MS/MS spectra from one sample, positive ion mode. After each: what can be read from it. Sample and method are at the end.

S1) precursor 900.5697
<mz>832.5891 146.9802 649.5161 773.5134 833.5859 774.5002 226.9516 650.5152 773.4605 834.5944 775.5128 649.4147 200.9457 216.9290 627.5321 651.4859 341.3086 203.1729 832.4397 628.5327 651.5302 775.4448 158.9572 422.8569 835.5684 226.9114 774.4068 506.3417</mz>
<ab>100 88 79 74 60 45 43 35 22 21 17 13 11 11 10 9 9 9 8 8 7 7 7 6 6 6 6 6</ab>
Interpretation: Best ion formula, uncertain: C49H84NNaO10P+. This ion alone may not settle the call. (p = 0.56). Retention 9.9 min.
Peak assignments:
146.9802 = C2H5NaO4P+

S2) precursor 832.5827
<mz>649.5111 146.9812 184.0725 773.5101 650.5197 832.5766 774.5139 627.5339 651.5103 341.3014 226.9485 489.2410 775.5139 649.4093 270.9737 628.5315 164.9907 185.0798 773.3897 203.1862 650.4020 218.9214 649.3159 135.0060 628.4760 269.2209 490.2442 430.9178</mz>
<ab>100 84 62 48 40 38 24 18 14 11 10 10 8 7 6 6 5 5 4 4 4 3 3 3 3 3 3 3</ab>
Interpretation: Best ion formula, uncertain: C46H84NNaO8P+. Class: Glycerophospholipids. (p = 0.61). Retention 10.1 min.
Peak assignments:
146.9812 = C2H5NaO4P+
164.9907 = C2H7NaO5P+
341.3014 = C21H41O3+
773.5101 = C43H75NaO8P+ loss of C3H9N
832.5766 = C46H84NNaO8P+ precursor

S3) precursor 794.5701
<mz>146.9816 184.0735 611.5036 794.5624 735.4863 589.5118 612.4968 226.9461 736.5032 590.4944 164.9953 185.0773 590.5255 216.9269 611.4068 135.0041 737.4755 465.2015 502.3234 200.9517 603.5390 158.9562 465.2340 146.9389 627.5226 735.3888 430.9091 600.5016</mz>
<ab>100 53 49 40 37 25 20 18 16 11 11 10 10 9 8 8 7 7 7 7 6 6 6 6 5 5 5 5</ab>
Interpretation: Best ion formula, uncertain: C45H81NO8P+. Class: Glycerophospholipids. (p = 0.76). Retention 10.3 min.
Peak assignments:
164.9953 = C4H6O5P+
502.3234 = C26H49NO6P+
603.5390 = C39H71O4+ loss of C6H10NO4P
611.4068 = C34H60O7P+ loss of C11H21NO
735.4863 = C42H72O8P+ loss of C3H9N
794.5624 = C45H81NO8P+ precursor

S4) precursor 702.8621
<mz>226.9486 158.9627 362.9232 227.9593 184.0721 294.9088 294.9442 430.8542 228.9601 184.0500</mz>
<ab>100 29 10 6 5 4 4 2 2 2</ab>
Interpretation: Likely salt cluster ion: C7H14O21P2Na9+. A better scan would help confirm this. (p = 0.79). Retention 10.6 min.

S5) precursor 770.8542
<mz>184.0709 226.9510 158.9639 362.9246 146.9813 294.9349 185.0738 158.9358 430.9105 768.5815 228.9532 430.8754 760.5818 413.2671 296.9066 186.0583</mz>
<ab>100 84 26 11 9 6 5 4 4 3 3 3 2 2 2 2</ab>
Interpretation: Likely salt cluster ion: C11H7O18F6Na10+. A better scan would help confirm this. (p = 0.87). Retention 10.8 min.

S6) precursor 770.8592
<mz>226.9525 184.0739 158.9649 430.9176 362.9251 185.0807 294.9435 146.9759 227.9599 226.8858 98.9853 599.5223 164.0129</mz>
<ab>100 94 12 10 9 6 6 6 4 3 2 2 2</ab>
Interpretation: Likely salt cluster ion: C11H7O18F6Na10+. (p = 0.90). Retention 10.8 min.

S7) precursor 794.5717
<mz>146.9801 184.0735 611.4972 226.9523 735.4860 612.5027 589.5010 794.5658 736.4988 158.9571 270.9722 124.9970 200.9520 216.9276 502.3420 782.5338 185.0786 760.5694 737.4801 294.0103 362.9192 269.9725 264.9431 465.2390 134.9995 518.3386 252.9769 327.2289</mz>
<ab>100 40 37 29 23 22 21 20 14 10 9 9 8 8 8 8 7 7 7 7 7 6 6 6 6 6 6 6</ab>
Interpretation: Best ion formula, uncertain: C45H81NO8P+. Retention 10.9 min.

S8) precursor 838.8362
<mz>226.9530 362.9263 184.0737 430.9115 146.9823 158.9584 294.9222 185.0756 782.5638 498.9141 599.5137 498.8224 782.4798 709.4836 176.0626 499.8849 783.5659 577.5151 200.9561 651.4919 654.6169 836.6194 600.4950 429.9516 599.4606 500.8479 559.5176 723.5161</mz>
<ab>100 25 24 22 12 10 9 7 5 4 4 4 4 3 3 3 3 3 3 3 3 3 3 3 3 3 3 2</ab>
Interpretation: Likely salt cluster ion: C12H8O20F6Na11+. A better scan would help confirm this. (p = 0.88). Retention 10.9 min.

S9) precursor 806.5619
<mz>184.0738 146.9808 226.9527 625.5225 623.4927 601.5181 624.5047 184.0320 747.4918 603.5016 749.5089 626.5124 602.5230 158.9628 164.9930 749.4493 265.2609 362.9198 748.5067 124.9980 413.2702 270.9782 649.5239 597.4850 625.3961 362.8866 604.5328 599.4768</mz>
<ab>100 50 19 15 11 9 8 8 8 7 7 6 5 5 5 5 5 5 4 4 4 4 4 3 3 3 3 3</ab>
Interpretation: C46H81NO8P+; most likely C46H80NO8P as [M+H]+. No structure assigned. Class: Glycerophospholipids. (p = 0.89). Retention 11.0 min.
Peak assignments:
124.9980 = C2H6O4P+
164.9930 = C4H6O5P+
601.5181 = C39H69O4+
603.5016 = C38H67O5+
747.4918 = C43H72O8P+ loss of C3H9N
749.5089 = C43H74O8P+ loss of C3H7N

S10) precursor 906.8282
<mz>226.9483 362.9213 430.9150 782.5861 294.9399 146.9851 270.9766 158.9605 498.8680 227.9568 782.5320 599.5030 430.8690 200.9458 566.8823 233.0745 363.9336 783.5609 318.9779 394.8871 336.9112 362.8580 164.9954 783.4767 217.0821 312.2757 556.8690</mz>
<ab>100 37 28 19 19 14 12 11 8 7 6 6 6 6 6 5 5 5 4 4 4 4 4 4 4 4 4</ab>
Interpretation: Likely salt cluster ion: C13H13O26Na14+. A better scan would help confirm this. (p = 0.88). Retention 11.0 min.

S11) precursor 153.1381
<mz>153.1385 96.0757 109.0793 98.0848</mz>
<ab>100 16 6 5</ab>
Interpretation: Best ion formula, uncertain: C9H17N2+. Retention 11.1 min.

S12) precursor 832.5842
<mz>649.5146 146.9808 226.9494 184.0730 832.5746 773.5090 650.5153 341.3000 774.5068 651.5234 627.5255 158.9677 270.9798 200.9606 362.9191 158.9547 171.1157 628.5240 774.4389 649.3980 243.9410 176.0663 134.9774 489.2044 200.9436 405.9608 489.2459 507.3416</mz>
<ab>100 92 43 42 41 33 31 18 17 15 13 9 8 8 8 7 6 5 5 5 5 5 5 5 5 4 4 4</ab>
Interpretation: C48H83NO8P+; most likely C48H82NO8P as [M+H]+. No structure assigned. Class: Glycerophospholipids. (p = 0.83). Retention 11.2 min.
Peak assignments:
158.9677 = CH4O7P+
171.1157 = C13H15+
184.0730 = C5H15NO4P+
773.5090 = C45H74O8P+ loss of C3H9N
774.5068 = C44H73NO8P+ loss of C4H10
832.5746 = C48H83NO8P+ precursor

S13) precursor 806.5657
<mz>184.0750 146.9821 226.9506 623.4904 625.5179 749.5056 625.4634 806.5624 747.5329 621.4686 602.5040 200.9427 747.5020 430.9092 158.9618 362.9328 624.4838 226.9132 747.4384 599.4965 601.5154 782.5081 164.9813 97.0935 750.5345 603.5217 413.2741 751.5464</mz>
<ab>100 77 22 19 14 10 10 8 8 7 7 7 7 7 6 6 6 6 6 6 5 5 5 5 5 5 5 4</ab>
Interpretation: Likely the lipid PC 38:6 (C46H80NO8P, [M+H]+). (p = 0.76). Retention 11.2 min.
Peak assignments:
146.9821 = C4H4O4P+
747.5020 = C43H72O8P+ loss of C3H9N
747.5329 = C44H76O7P+ loss of C2H5NO
749.5056 = C43H74O8P+ loss of C3H7N
750.5345 = C43H77NO7P+ loss of C3H4O
806.5624 = C46H81NO8P+ precursor

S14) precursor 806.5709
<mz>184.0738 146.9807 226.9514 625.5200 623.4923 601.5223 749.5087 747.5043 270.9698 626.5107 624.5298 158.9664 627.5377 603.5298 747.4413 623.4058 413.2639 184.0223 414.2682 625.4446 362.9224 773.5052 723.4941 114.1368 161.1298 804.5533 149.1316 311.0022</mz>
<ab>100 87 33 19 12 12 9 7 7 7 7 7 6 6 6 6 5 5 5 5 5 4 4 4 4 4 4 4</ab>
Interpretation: C46H81NO8P+; most likely C46H80NO8P as [M+H]+. No structure assigned. Class: Glycerophospholipids. (p = 0.78). Retention 11.2 min.
Peak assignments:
184.0223 = C7H6NO5+
601.5223 = C39H69O4+
623.4058 = C35H60O7P+ loss of C11H21NO
627.5377 = C41H71O4+ loss of C5H10NO4P
749.5087 = C43H74O8P+ loss of C3H7N

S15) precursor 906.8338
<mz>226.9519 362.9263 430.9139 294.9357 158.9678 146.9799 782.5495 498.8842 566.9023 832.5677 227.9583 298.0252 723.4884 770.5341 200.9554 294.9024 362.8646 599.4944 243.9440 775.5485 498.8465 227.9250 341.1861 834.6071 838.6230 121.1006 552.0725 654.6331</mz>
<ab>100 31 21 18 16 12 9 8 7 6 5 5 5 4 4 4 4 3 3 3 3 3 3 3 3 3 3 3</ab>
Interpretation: Likely salt cluster ion: C13H13O26Na14+. A better scan would help confirm this. (p = 0.64). Retention 11.3 min.

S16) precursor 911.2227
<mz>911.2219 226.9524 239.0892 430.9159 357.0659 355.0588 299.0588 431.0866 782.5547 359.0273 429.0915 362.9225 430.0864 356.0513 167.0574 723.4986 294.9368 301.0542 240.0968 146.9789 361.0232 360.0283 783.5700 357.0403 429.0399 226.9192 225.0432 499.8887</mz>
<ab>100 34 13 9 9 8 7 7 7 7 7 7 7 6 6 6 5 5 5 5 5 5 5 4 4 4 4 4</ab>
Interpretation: Likely siloxane background ion. A better scan would help confirm this. (p = 0.87). Retention 11.4 min.

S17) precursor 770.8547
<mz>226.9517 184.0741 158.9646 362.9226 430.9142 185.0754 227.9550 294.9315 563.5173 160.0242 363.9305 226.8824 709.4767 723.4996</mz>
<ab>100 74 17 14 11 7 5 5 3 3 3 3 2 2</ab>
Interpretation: Likely salt cluster ion: C11H7O18F6Na10+. (p = 0.90). Retention 11.4 min.

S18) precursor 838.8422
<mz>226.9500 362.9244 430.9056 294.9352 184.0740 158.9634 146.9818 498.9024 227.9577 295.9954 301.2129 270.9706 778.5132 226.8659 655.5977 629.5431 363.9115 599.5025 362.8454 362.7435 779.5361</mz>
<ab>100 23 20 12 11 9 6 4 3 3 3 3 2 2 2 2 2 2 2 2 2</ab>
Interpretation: Likely salt cluster ion: C12H8O20F6Na11+. (p = 0.89). Retention 11.5 min.

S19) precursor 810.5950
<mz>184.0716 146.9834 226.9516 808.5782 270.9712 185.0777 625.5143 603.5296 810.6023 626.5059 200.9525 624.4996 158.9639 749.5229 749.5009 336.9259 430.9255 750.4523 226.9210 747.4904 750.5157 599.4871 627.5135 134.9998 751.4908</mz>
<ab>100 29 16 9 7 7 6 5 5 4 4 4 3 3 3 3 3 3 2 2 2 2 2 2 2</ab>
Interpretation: Likely the lipid PC 38:4 (C46H84NO8P, [M+H]+). A better scan would help confirm this. (p = 0.85). Retention 11.5 min.
Peak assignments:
146.9834 = C4H4O4P+
184.0716 = C5H15NO4P+
810.6023 = C46H85NO8P+ precursor

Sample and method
Source given for the study: animalia
Acquired on: maXis
Preparation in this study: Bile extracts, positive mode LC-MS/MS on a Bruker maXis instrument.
Method: positive mode LC-MS/MS, maXis
Material: bile
Data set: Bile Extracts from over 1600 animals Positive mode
Tags: Bile Acids, Animals, Bile Salts
